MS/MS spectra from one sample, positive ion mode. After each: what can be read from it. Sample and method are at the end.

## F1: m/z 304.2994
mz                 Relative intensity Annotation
304.3016           100                precursor
212.2383           19                 C14H30N+ (loss of C7H8)
91.0557            12
58.0686            3
Annotation?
Composition C21H38N+; not identified further. Class: Benzene and substituted derivatives. This scan alone may not settle the call. (p = 0.97). Observed at 52 s.

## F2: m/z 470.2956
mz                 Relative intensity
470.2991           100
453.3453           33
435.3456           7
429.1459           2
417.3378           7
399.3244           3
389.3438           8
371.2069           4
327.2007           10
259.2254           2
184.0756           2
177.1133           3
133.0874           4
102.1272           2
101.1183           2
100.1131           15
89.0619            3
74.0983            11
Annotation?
By mass alone: 102.1272 C6H16N+, 100.1131 C6H14N+. Observed at 55 s.

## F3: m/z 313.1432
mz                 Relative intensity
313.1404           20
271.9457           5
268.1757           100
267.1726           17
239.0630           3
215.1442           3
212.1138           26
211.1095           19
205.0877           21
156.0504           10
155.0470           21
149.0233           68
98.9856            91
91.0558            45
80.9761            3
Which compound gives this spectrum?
Composition C19H21O4+; not identified further. This scan alone may not settle the call. Much of the strong signal is not assigned to this ion. Observed at 65 s.

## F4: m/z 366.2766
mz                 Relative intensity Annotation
366.2766           96                 precursor
279.0943           2
267.1719           36                 C12H28O4P+ (loss of C6H13N)
211.1086           13                 C8H20O4P+ (loss of C10H21N)
155.0464           11                 C4H12O4P+
100.1127           100                C6H14N+
98.9844            24                 H4O4P+
88.1126            19                 C5H14N+
88.0767            10                 C4H10NO+
83.0863            10                 C6H11+
55.0568            3
What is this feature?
Tentative composition C18H41NO4P+. Class: Organic phosphoric acids and derivatives. (p = 0.69). Observed at 70 s.

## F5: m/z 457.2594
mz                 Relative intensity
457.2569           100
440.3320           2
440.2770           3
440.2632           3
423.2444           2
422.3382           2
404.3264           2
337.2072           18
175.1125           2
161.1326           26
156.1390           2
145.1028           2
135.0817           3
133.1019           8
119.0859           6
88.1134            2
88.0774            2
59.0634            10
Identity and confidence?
By mass alone: 161.1326 C12H17+, 156.1390 C9H18NO+, 135.0817 C9H11O+, 133.1019 C10H13+, 119.0859 C9H11+, 88.1134 C5H14N+. Observed at 60 s.

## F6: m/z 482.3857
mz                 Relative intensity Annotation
482.3842           55                 precursor
465.3553           100                C28H49O5+ (loss of NH3)
447.3439           85                 C28H47O4+ (loss of H2O + NH3)
437.2360           27
429.3373           70                 C28H45O3+ (loss of 2 H2O + NH3)
422.2232           27
419.3573           7
411.3266           41                 C28H43O2+ (loss of H9NO3)
401.3432           27                 C27H45O2+ (loss of CH7NO3)
393.3218           6
387.3258           14                 C26H43O2+ (loss of C2H9NO3)
369.3126           6                  C26H41O+ (loss of C2H11NO4)
331.2619           10
315.2359           11
279.2341           12                 C18H31O2+
277.2177           6                  C18H29O2+
201.1637           8                  C15H21+
119.0857           24                 C9H11+
Best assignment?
Likely formula C28H48O5 ([M+NH4]+, ion C28H52NO5+). (p = 0.81). Observed at 52 s.

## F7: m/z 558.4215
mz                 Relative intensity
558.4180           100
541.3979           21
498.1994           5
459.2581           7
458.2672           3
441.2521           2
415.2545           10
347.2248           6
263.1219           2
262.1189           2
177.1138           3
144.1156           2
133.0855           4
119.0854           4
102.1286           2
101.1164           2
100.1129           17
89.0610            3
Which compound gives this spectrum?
Neutral losses: NH3 to 541.3979. By mass alone: 119.0854 C9H11+, 102.1286 C6H16N+, 100.1129 C6H14N+, 89.0610 C4H9O2+. Commonly read as 89.0610 (polyethylene glycol unit), though other structures fit. Observed at 53 s.

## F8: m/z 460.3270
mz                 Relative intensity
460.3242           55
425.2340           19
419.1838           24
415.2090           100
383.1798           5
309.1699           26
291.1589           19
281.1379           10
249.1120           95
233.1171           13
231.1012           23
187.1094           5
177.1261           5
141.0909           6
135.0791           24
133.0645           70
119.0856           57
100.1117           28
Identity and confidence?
By mass alone: 119.0856 C9H11+, 100.1117 C6H14N+. Observed at 71 s.

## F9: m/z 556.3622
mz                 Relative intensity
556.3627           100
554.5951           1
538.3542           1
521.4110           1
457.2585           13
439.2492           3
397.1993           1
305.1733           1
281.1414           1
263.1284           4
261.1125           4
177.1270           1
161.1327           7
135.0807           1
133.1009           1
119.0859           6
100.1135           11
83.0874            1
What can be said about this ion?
By mass alone: 161.1327 C12H17+, 133.1009 C10H13+, 119.0859 C9H11+. Observed at 56 s.

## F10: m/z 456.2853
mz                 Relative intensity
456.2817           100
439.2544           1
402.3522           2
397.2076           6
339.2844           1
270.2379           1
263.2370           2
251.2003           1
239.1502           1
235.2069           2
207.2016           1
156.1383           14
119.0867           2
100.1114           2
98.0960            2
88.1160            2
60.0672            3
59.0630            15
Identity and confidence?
By mass alone: 119.0867 C9H11+, 100.1114 C6H14N+, 98.0960 C6H12N+. Observed at 73 s.

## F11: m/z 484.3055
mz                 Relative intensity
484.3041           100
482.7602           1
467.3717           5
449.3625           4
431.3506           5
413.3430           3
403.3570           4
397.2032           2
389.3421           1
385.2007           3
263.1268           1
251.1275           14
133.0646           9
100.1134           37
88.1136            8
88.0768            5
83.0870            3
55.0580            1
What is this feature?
Candidate ion formulas, none certain: C29H42NO5+ 0.30. By mass alone: 100.1134 C6H14N+, 88.0768 C4H10NO+. Observed at 56 s.

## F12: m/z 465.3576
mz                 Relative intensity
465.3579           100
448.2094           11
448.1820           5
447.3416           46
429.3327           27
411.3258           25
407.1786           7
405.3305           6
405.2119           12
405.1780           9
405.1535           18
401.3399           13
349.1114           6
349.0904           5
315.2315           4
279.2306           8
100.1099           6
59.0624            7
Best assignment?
Tentative composition C28H49O5+. Observed at 55 s.

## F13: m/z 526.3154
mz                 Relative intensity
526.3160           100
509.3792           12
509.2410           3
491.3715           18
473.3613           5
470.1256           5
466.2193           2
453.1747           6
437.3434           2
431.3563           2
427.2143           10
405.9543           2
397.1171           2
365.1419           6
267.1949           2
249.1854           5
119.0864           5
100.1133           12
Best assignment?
By mass alone: 119.0864 C9H11+, 100.1133 C6H14N+. Observed at 58 s.

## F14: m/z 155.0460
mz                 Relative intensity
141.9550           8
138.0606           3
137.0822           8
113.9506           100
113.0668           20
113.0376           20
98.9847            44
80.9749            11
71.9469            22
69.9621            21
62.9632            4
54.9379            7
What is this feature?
Likely inorganic or metal-containing ion. May be an in-source fragment. (p = 0.80). Observed at 62 s.

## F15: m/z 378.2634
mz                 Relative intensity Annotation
378.2645           67                 precursor
361.2212           22
287.1508           3
279.0936           11
259.1560           16
257.9726           2
185.0811           23                 C9H13O4+ (loss of C13H23N)
139.0030           3
129.0181           17                 C5H5O4+
111.0086           4
100.1125           100                C6H14N+
83.0865            10                 C6H11+
55.0559            3
What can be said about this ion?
Likely formula C22H35NO4 ([M+H]+, ion C22H36NO4+). Class: Benzene and substituted derivatives. This scan alone may not settle the call. (p = 0.79). Observed at 66 s.
Ranked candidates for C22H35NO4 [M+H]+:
  CCCCCCCCOC(=O)c1ccccc1C(=O)OCCN(CC)CC 14%
  something else 86%

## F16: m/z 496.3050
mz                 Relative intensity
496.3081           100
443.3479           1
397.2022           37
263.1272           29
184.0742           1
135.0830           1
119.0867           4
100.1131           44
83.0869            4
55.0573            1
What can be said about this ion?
Candidate ion formulas, none certain: C30H42NO5+ 0.53. Under C30H42NO5+: fragments: 397.2022 C24H29O5+, 263.1272 C15H19O4+, 119.0867 C9H11+, 100.1131 C6H14N+. Observed at 66 s.

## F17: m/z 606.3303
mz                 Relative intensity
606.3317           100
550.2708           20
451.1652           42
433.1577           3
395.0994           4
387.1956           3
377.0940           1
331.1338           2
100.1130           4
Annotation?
Neutral losses: C4H8 to 550.2708. By mass alone: 100.1130 C6H14N+. Observed at 53 s.

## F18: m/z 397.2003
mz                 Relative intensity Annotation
397.2018           100                precursor
263.1282           29                 C15H19O4+ (loss of C9H10O)
217.1229           2                  C14H17O2+ (loss of C10H12O3)
207.1019           24                 C12H15O3+ (loss of C12H14O2)
199.1115           6                  C14H15O+ (loss of C10H14O4)
171.1169           3                  C13H15+
161.0964           3                  C11H13O+
157.1014           4                  C12H13+
149.0965           4                  C10H13O+
145.1012           3                  C11H13+
135.0806           26                 C9H11O+
133.1000           2                  C10H13+
133.0649           13                 C9H9O+
129.0549           3                  C6H9O3+
119.0859           21                 C9H11+
107.0860           10                 C8H11+
101.0243           4                  C4H5O3+
95.0501            2                  C6H7O+
Annotation?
Tentative composition C24H29O5+. (p = 0.58). Observed at 68 s.
Ranked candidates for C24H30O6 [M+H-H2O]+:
  Dimethyldibenzylidene sorbitol, Cc1ccc(C2OC3COC(c4ccc(C)c(C)c4)OC3C(C(O)CO)O2)cc1C 10%
  Cc1cc(C)cc(C2OC3COC(c4cc(C)cc(C)c4)OC3C(C(O)CO)O2)c1 3%
  something else 87%

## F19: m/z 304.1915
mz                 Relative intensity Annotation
304.1875           70                 precursor
287.1604           32
287.1378           3
262.9819           8
240.1006           6
212.2387           45
199.1746           3
199.1611           4
193.1214           34                 C12H17O2+ (loss of C6H9NO)
143.0840           4
140.0387           5
135.0798           100                C9H11O+ (loss of C9H15NO2)
113.0596           30                 C6H9O2+ (loss of C12H17NO)
107.0507           29
104.9943           8
91.0551            24                 C7H7+
77.0436            4
58.0714            4
Annotation?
Tentative composition C18H26NO3+. (p = 0.59). Observed at 72 s.
Ranked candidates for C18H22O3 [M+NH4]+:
  4-[2-[4-(2-hydroxypropoxy)phenyl]propan-2-yl]phenol, CC(O)COc1ccc(C(C)(C)c2ccc(O)cc2)cc1 18%
  something else 82%

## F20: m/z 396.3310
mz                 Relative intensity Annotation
396.3319           20                 precursor
379.3056           39                 C20H43O6+ (loss of NH3)
378.1816           2
310.1726           2
297.1953           3
297.1588           5
239.1491           9                  C10H23O6+ (loss of C10H23N)
177.1113           2
133.0860           4                  C6H13O3+
100.1126           100
89.0600            4                  C4H9O2+
83.0855            8                  C6H11+
55.0551            2
Best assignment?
Tentative composition C20H46NO6+. Class: Organooxygen compounds. (p = 0.74). Observed at 72 s.

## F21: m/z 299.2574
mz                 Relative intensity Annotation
299.2617           27                 precursor
281.2468           100                C18H33O2+ (loss of H2O)
263.2399           13
253.2562           12
245.2220           11
243.0672           9
235.2397           4
187.0018           26
179.1408           6
161.1252           5
151.1154           6
141.1228           6
130.9382           23
111.1186           5
97.1010            5                  C7H13+
95.0892            8
79.0527            4
69.0715            7
Which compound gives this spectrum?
Tentative composition C18H35O3+. This scan alone may not settle the call. (p = 0.84). Observed at 63 s.
Ranked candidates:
  10-Oxooctadecanoic acid, CCCCCCCCC(=O)CCCCCCCCC(=O)O as [M+H]+ 8%
  12-Oxooctadecanoic acid, CCCCCCC(=O)CCCCCCCCCCC(=O)O as [M+H]+ 6%
  rosaprostol, CCCCCCC1CCC(O)C1CCCCCCC(=O)O as [M+H]+ 6%
  9-Oxooctadecanoic acid, CCCCCCCCCC(=O)CCCCCCCC(=O)O as [M+H]+ 3%
  9,10-Dihydroxystearic acid, CCCCCCCCC(O)C(O)CCCCCCCC(=O)O as [M+H-H2O]+ 3%
  something else 74%

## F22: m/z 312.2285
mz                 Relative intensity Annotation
312.2310           35                 precursor
267.1728           100                C12H28O4P+ (loss of C2H7N)
211.1105           44                 C8H20O4P+ (loss of C6H15N)
155.0469           35                 C4H12O4P+ (loss of C10H23N)
98.9855            92                 H4O4P+
80.9757            2
What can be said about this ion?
Likely formula C14H31O4P ([M+NH4]+, ion C14H35NO4P+). Class: Organic phosphoric acids and derivatives. (p = 0.71). Observed at 65 s.
Ranked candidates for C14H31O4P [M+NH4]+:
  dibutyl hexyl phosphate, CCCCCCOP(=O)(OCCCC)OCCCC 11%
  butyl ethyl octyl phosphate, CCCCCCCCOP(=O)(OCC)OCCCC 4%
  something else 85%

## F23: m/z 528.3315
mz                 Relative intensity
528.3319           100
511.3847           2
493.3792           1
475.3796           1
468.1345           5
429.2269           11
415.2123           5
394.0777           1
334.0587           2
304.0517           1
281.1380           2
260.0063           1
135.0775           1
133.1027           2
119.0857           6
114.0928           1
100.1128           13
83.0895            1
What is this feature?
By mass alone: 119.0857 C9H11+, 100.1128 C6H14N+. Observed at 51 s.

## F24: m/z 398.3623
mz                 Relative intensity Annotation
339.2502           14
264.1295           64
263.1284           37
208.1044           31
207.1017           28
199.1127           10
136.0841           29
135.0798           44                 C9H11O+
134.0680           12
133.0644           28                 C9H9O+
132.1375           40                 C7H18NO+
120.0895           32
119.0848           53                 C9H11+
108.0903           12
107.0856           16                 C8H11+
100.1122           100                C6H14N+
85.0291            35                 C4H5O2+
83.0870            10
Best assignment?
Composition C24H48NO3+; not identified further. This scan alone may not settle the call. (p = 0.93). Observed at 63 s.

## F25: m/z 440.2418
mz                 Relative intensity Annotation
440.2449           51                 precursor
423.3312           27
423.2198           21                 C26H31O5+ (loss of NH3)
405.3056           4
289.1458           35
283.1753           16
273.1486           100                C17H21O3+ (loss of C9H13NO2)
267.1448           2
229.2204           2
177.1125           2
139.0750           7                  C8H11O2+
133.0873           6
133.0647           46                 C9H9O+
123.0815           8                  C8H11O+
121.0651           3
100.1123           13
95.0515            2
89.0597            4
Which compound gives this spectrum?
Tentative composition C26H34NO5+. (p = 0.80). Observed at 68 s.

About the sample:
Organism or sample type: Homo sapiens
This injection: clinical group: scleroderma, high risk, borderline pulmonary pressures; material: plasma; treatment: peak exercise; method: reversed-phase LC-MS, positive mode, QTOF
Project: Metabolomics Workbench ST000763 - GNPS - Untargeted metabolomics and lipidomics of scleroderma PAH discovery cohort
